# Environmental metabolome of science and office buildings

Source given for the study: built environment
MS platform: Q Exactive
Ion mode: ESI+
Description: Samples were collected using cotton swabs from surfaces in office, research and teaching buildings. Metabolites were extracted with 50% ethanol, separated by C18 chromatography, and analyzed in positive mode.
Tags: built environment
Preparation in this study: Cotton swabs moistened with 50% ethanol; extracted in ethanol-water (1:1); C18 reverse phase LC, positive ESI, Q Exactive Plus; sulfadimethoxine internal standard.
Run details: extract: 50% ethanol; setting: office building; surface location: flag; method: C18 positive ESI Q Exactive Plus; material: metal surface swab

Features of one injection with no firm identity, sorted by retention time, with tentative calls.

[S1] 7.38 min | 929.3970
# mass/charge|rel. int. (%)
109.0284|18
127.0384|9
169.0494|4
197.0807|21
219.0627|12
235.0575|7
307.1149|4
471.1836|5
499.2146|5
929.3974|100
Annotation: Low-mass fragments fit 169.0494 C8H9O4+, 127.0384 C6H7O3+, 109.0284 C6H5O2+. Formula: undetermined. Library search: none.

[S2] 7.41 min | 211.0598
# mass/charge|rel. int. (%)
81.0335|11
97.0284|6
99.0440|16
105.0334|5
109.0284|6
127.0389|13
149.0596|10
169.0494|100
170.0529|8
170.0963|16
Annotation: C10H11O5+; most likely C10H10O5 as [M+H]+. No structure assigned. Confidence 0.85.
Peaks: m/z 81.0335 C5H5O+ (C5H6O4 lost); m/z 97.0284 C5H5O2+ (C5H6O3 lost); m/z 99.0440 C5H7O2+ (C5H4O3 lost); m/z 105.0334 C7H5O+ (C3H6O4 lost); m/z 109.0284 C6H5O2+ (C4H6O3 lost); m/z 127.0389 C6H7O3+ (C4H4O2 lost); m/z 149.0596 C9H9O2+ (CH2O3 lost); m/z 169.0494 C8H9O4+ (C2H2O lost)

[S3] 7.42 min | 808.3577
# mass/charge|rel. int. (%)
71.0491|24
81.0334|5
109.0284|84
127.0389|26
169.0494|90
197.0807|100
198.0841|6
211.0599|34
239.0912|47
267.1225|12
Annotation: C36H58NO19+; most likely C36H54O19 as [M+NH4]+. No structure assigned. Likely class: Organooxygen compounds. Another ion of the same compound would help confirm this. Confidence 0.84.
Peaks: m/z 71.0491 C4H7O+; m/z 81.0334 C5H5O+; m/z 109.0284 C6H5O2+; m/z 127.0389 C6H7O3+; m/z 169.0494 C8H9O4+; m/z 197.0807 C10H13O4+; m/z 211.0599 C10H11O5+; m/z 239.0912 C12H15O5+; m/z 267.1225 C14H19O5+

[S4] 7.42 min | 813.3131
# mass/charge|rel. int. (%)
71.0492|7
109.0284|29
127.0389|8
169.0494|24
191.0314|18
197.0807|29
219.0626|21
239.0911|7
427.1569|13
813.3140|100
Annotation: C36H54NaO19+; most likely C36H54O19 as [M+Na]+. No structure assigned. Likely class: Organooxygen compounds. Confidence 0.89.
Peaks: m/z 71.0492 C4H7O+; m/z 109.0284 C6H5O2+; m/z 127.0389 C6H7O3+; m/z 169.0494 C8H9O4+; m/z 191.0314 C8H8NaO4+; m/z 197.0807 C10H13O4+; m/z 219.0626 C10H12NaO4+; m/z 239.0911 C12H15O5+; m/z 427.1569 C18H28NaO10+; m/z 813.3140 C36H54NaO19+ (precursor)

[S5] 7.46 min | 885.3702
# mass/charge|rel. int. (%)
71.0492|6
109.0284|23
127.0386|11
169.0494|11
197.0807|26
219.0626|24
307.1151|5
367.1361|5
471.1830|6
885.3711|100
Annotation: C40H62NaO20+; most likely C40H62O20 as [M+Na]+. No structure assigned. Confidence 0.90.
Peaks: m/z 71.0492 C4H7O+; m/z 109.0284 C6H5O2+; m/z 127.0386 C6H7O3+; m/z 169.0494 C8H9O4+; m/z 197.0807 C10H13O4+; m/z 219.0626 C10H12NaO4+; m/z 307.1151 C14H20NaO6+; m/z 367.1361 C16H24NaO8+; m/z 471.1830 C20H32NaO11+; m/z 885.3711 C40H62NaO20+ (precursor)

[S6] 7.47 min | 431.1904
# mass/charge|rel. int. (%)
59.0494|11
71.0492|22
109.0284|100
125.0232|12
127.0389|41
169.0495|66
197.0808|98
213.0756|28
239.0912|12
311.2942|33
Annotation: Tentative composition C20H31O10+. Confidence 0.78.
Peaks: m/z 59.0494 C3H7O+; m/z 71.0492 C4H7O+; m/z 109.0284 C6H5O2+; m/z 125.0232 C6H5O3+; m/z 127.0389 C6H7O3+; m/z 169.0495 C8H9O4+; m/z 197.0808 C10H13O4+; m/z 213.0756 C10H13O5+; m/z 239.0912 C12H15O5+ (C8H16O5 lost)

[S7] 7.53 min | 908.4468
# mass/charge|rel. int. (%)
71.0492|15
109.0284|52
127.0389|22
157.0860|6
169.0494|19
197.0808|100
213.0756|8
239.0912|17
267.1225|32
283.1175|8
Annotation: Tentative composition C42H70NO20+. Confidence 0.51.
Peaks: m/z 71.0492 C4H7O+; m/z 109.0284 C6H5O2+; m/z 127.0389 C6H7O3+; m/z 157.0860 C8H13O3+; m/z 169.0494 C8H9O4+; m/z 197.0808 C10H13O4+; m/z 213.0756 C10H13O5+; m/z 239.0912 C12H15O5+; m/z 267.1225 C14H19O5+; m/z 283.1175 C14H19O6+

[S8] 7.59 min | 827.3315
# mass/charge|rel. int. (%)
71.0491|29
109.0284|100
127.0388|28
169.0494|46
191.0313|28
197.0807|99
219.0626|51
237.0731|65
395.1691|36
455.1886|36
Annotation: Low-mass fragments fit 169.0494 C8H9O4+, 127.0388 C6H7O3+, 109.0284 C6H5O2+, 71.0491 C4H7O+. Formula: undetermined. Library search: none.

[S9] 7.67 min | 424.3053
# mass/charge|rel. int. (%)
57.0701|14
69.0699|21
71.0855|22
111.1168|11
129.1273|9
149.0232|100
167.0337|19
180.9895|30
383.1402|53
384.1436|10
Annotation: Tentative composition C24H42NO5+. Confidence 0.89.
Peaks: m/z 57.0701 C4H9+; m/z 69.0699 C5H9+; m/z 71.0855 C5H11+; m/z 111.1168 C8H15+; m/z 129.1273 C8H17O+; m/z 149.0232 C8H5O3+; m/z 167.0337 C8H7O4+

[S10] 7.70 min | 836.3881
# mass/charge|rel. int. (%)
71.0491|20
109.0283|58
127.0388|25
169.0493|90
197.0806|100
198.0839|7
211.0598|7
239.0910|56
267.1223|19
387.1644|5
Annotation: Low-mass fragments fit 169.0493 C8H9O4+, 127.0388 C6H7O3+, 109.0283 C6H5O2+, 71.0491 C4H7O+. Formula: undetermined. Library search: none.

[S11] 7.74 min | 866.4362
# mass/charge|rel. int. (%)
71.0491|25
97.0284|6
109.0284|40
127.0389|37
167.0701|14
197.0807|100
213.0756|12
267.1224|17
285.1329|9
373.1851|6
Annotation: C40H68NO19+; most likely C40H64O19 as [M+NH4]+. No structure assigned. Another ion of the same compound would help confirm this. Confidence 0.89.
Peaks: m/z 71.0491 C4H7O+; m/z 97.0284 C5H5O2+; m/z 109.0284 C6H5O2+; m/z 127.0389 C6H7O3+; m/z 167.0701 C9H11O3+; m/z 197.0807 C10H13O4+; m/z 213.0756 C10H13O5+; m/z 267.1224 C14H19O5+; m/z 285.1329 C14H21O6+; m/z 373.1851 C18H29O8+

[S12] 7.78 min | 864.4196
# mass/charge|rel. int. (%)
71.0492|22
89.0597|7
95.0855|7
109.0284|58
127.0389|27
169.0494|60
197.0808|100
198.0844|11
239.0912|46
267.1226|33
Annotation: Tentative composition C40H66NO19+. Confidence 0.70.
Peaks: m/z 71.0492 C4H7O+; m/z 89.0597 C4H9O2+; m/z 95.0855 C7H11+; m/z 109.0284 C6H5O2+; m/z 127.0389 C6H7O3+; m/z 169.0494 C8H9O4+; m/z 197.0808 C10H13O4+; m/z 239.0912 C12H15O5+; m/z 267.1226 C14H19O5+
Candidates for C40H62O19 [M+NH4]+, with the chance of each: Sucrose acetate isobutyrate, CC(=O)OCC1OC(OC2(COC(C)=O)OC(COC(=O)C(C)C)C(OC(=O)C(C)C)C2OC(=O)C(C)C)C(OC(=O)C(C)C)C(OC(=O)C(C)C)C1OC(=O)C(C)C 48%; CC(=O)OCC1OC(OC2(COC(=O)C(C)C)OC(COC(C)=O)C(OC(=O)C(C)C)C2OC(=O)C(C)C)C(OC(=O)C(C)C)C(OC(=O)C(C)C)C1OC(=O)C(C)C 4%; other 48%

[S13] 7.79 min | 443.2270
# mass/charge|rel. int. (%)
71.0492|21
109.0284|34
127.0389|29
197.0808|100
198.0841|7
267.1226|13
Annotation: Tentative formulas, best first: C22H35O9+, score 0.69. Top candidate: [M+H]+ of C22H34O9. Under C22H35O9+: fragment formulas: 267.1226 C14H19O5+, 197.0808 C10H13O4+, 127.0389 C6H7O3+, 109.0284 C6H5O2+, 71.0492 C4H7O+. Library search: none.

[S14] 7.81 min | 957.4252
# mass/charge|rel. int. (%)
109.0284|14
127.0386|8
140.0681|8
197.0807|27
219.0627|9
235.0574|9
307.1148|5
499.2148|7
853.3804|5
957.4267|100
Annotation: Low-mass fragments fit 127.0386 C6H7O3+, 109.0284 C6H5O2+. Formula: undetermined. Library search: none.

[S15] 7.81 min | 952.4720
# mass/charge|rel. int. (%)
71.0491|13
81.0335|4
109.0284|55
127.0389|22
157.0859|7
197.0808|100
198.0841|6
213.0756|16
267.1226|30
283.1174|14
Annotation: Low-mass fragments fit 157.0859 C8H13O3+, 127.0389 C6H7O3+, 109.0284 C6H5O2+, 71.0491 C4H7O+. Formula: undetermined. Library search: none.

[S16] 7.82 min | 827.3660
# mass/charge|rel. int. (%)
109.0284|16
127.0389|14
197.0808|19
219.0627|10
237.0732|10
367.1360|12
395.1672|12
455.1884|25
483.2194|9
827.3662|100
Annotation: C38H60NaO18+; most likely C38H60O18 as [M+Na]+. No structure assigned. A better scan would help confirm this. Confidence 0.72.
Peaks: m/z 109.0284 C6H5O2+; m/z 127.0389 C6H7O3+; m/z 197.0808 C10H13O4+; m/z 219.0627 C10H12NaO4+; m/z 237.0732 C10H14NaO5+; m/z 367.1360 C16H24NaO8+; m/z 395.1672 C18H28NaO8+; m/z 455.1884 C20H32NaO10+; m/z 483.2194 C22H36NaO10+; m/z 827.3662 C38H60NaO18+ (precursor)

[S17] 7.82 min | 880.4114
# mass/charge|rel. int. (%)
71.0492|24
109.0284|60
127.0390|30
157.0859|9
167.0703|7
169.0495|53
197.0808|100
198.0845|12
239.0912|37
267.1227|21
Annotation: Low-mass fragments fit 169.0495 C8H9O4+, 167.0703 C9H11O3+, 157.0859 C8H13O3+, 127.0390 C6H7O3+, 109.0284 C6H5O2+, 71.0492 C4H7O+. Formula: undetermined. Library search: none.

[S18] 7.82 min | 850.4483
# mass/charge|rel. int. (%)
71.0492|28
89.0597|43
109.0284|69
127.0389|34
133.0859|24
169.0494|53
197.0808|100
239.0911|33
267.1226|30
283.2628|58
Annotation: Low-mass fragments fit 169.0494 C8H9O4+, 133.0859 C6H13O3+, 127.0389 C6H7O3+, 109.0284 C6H5O2+, 89.0597 C4H9O2+, 71.0492 C4H7O+. Formula: undetermined. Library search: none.

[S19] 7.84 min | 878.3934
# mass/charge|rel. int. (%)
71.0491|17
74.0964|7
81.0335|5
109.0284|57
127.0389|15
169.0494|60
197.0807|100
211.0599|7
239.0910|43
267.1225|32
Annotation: Low-mass fragments fit 169.0494 C8H9O4+, 127.0389 C6H7O3+, 109.0284 C6H5O2+, 74.0964 C4H12N+, 71.0491 C4H7O+. Formula: undetermined. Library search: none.

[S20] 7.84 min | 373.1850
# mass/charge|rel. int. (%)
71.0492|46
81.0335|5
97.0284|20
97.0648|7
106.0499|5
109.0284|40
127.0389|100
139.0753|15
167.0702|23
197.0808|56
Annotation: Tentative composition C18H29O8+. Confidence 0.81.
Peaks: m/z 71.0492 C4H7O+; m/z 81.0335 C5H5O+; m/z 97.0284 C5H5O2+; m/z 97.0648 C6H9O+; m/z 109.0284 C6H5O2+; m/z 127.0389 C6H7O3+; m/z 139.0753 C8H11O2+; m/z 167.0702 C9H11O3+; m/z 197.0808 C10H13O4+ (C8H16O4 lost)

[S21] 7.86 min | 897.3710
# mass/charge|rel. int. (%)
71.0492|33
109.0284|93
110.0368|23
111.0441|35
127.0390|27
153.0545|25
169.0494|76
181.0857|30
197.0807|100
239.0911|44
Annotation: Low-mass fragments fit 169.0494 C8H9O4+, 153.0545 C8H9O3+, 127.0390 C6H7O3+, 111.0441 C6H7O2+, 109.0284 C6H5O2+, 71.0492 C4H7O+. Formula: undetermined. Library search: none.

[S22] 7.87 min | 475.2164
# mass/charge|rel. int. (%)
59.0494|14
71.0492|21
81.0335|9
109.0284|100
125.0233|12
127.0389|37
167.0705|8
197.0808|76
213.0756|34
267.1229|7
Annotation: Tentative composition C22H35O11+. Confidence 0.57.
Peaks: m/z 59.0494 C3H7O+; m/z 71.0492 C4H7O+; m/z 81.0335 C5H5O+; m/z 109.0284 C6H5O2+; m/z 125.0233 C6H5O3+; m/z 127.0389 C6H7O3+; m/z 167.0705 C9H11O3+; m/z 197.0808 C10H13O4+; m/z 213.0756 C10H13O5+; m/z 267.1229 C14H19O5+

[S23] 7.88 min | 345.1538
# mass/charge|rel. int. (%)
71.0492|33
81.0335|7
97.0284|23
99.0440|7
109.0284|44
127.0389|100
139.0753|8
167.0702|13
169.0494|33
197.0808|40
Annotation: Tentative composition C16H25O8+. Confidence 0.81.
Peaks: m/z 71.0492 C4H7O+; m/z 81.0335 C5H5O+; m/z 97.0284 C5H5O2+; m/z 99.0440 C5H7O2+; m/z 109.0284 C6H5O2+; m/z 127.0389 C6H7O3+; m/z 139.0753 C8H11O2+; m/z 167.0702 C9H11O3+ (C7H14O5 lost); m/z 169.0494 C8H9O4+ (C8H16O4 lost); m/z 197.0808 C10H13O4+ (C6H12O4 lost)

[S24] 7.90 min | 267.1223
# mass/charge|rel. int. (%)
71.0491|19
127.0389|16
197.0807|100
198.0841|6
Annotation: C14H19O5+; most likely C14H18O5 as [M+H]+. No structure assigned. Confidence 0.89.
Peaks: m/z 71.0491 C4H7O+ (C10H12O4 lost); m/z 127.0389 C6H7O3+ (C8H12O2 lost); m/z 197.0807 C10H13O4+ (C4H6O lost)

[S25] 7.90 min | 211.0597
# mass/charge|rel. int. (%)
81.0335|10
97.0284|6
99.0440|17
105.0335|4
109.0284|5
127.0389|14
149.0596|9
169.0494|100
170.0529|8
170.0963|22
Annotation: C10H11O5+; most likely C10H10O5 as [M+H]+. No structure assigned. Confidence 0.85.
Peaks: m/z 81.0335 C5H5O+ (C5H6O4 lost); m/z 97.0284 C5H5O2+ (C5H6O3 lost); m/z 99.0440 C5H7O2+ (C5H4O3 lost); m/z 105.0335 C7H5O+ (C3H6O4 lost); m/z 109.0284 C6H5O2+ (C4H6O3 lost); m/z 127.0389 C6H7O3+ (C4H4O2 lost); m/z 149.0596 C9H9O2+ (CH2O3 lost); m/z 169.0494 C8H9O4+ (C2H2O lost)

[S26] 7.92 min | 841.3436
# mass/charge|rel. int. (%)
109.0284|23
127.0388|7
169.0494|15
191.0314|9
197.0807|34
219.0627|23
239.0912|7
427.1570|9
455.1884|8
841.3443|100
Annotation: Low-mass fragments fit 169.0494 C8H9O4+, 127.0388 C6H7O3+, 109.0284 C6H5O2+. Formula: undetermined. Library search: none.

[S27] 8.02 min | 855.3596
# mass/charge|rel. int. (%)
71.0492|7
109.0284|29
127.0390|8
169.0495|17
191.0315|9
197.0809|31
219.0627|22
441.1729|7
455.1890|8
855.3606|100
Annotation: Low-mass fragments fit 169.0495 C8H9O4+, 127.0390 C6H7O3+, 109.0284 C6H5O2+, 71.0492 C4H7O+. Formula: undetermined. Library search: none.

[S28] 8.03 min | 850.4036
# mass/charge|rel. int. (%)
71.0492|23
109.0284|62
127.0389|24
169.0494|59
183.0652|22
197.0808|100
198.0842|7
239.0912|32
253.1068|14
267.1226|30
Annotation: Low-mass fragments fit 169.0494 C8H9O4+, 127.0389 C6H7O3+, 109.0284 C6H5O2+, 71.0492 C4H7O+. Formula: undetermined. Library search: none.

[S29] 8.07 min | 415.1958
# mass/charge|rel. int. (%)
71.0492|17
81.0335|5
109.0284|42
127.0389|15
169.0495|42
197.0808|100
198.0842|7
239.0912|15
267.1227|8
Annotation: Tentative composition C20H31O9+. Confidence 0.76.
Peaks: m/z 71.0492 C4H7O+; m/z 81.0335 C5H5O+; m/z 109.0284 C6H5O2+; m/z 127.0389 C6H7O3+; m/z 169.0495 C8H9O4+; m/z 197.0808 C10H13O4+; m/z 239.0912 C12H15O5+ (C8H16O4 lost); m/z 267.1227 C14H19O5+ (C6H12O4 lost)

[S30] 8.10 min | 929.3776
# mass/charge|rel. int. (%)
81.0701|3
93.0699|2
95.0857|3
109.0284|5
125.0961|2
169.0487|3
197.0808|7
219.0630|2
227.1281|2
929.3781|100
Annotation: Low-mass fragments fit 125.0961 C8H13O+, 109.0284 C6H5O2+, 95.0857 C7H11+, 93.0699 C7H9+, 81.0701 C6H9+. Formula: undetermined. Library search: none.

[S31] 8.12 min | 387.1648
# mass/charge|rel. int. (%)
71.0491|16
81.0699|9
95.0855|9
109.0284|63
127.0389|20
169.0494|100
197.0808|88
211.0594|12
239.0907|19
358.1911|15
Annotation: Tentative composition C18H27O9+. Confidence 0.66.
Peaks: m/z 71.0491 C4H7O+; m/z 81.0699 C6H9+; m/z 95.0855 C7H11+; m/z 109.0284 C6H5O2+; m/z 127.0389 C6H7O3+; m/z 169.0494 C8H9O4+; m/z 197.0808 C10H13O4+ (C8H14O5 lost); m/z 211.0594 C10H11O5+ (C8H16O4 lost); m/z 239.0907 C12H15O5+ (C6H12O4 lost)
Candidates for C18H28O10 [M+H-H2O]+, with the chance of each: CC(=O)OCC1OC(O)C(OC(=O)C(C)C)C(OC(=O)C(C)C)C1OC(C)=O (in silico) 4%; CC(=O)OCC1OC(O)C(OC(C)=O)C(OC(=O)C(C)C)C1OC(=O)C(C)C (in silico) 3%; CC(=O)OCC1OC(O)C(OC(=O)C(C)C)C(OC(C)=O)C1OC(=O)C(C)C (in silico) 3%; other 90%

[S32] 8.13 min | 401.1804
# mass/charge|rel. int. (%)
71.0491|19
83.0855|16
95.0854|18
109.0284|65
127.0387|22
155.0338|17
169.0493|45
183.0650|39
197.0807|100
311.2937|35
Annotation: Tentative composition C19H29O9+. Confidence 0.83.
Peaks: m/z 71.0491 C4H7O+; m/z 83.0855 C6H11+; m/z 95.0854 C7H11+; m/z 109.0284 C6H5O2+; m/z 127.0387 C6H7O3+; m/z 155.0338 C7H7O4+; m/z 169.0493 C8H9O4+; m/z 183.0650 C9H11O4+; m/z 197.0807 C10H13O4+

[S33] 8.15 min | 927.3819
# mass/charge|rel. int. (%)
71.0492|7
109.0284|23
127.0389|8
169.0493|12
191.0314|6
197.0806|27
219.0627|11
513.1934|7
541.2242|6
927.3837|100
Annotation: Low-mass fragments fit 169.0493 C8H9O4+, 127.0389 C6H7O3+, 109.0284 C6H5O2+, 71.0492 C4H7O+. Formula: undetermined. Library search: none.

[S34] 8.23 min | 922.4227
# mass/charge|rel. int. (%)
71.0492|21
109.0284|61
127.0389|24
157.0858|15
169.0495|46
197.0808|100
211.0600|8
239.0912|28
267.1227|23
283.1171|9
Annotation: Low-mass fragments fit 169.0495 C8H9O4+, 157.0858 C8H13O3+, 127.0389 C6H7O3+, 109.0284 C6H5O2+, 71.0492 C4H7O+. Formula: undetermined. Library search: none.
